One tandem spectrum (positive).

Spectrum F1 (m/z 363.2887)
55.054 / 809 [C4H7+], 57.070 / 772 [C4H9+], 67.054 / 834 [C5H7+], 109.065 / 716 [C7H9O+], 123.080 / 3293 [C8H11O+], 154.032 / 637, 179.143 / 3398 [C12H19O+], 277.080 / 635, 331.264 / 853 [C22H35O2+ (CH4O lost)], 363.289 / 9999 [C23H39O3+ precursor]
Annotation: Ion formula probably C23H39O3+. (p = 0.72). Elutes at 9.0 min.
Structure candidates for C23H38O3 [M+H]+, most likely first: methyl 11-(3,4-dimethyl-5-pentylfuran-2-yl)undec-10-enoate, CCCCCc1oc(C=CCCCCCCCCC(=O)OC)c(C)c1C: 0.16; C=C(C)C(=O)C(=C(CC)C(=O)COC)C(C)(C)CC=C(C)CC(C)(C)C: 0.06; something else: 0.78

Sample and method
Species: Mus musculus
Mass spectrometer: Q Exactive
Extract: 70% methanol
Genotype: Baat knockout
Material: feces
Study: BAAT knockout mouse metabolome
MassIVE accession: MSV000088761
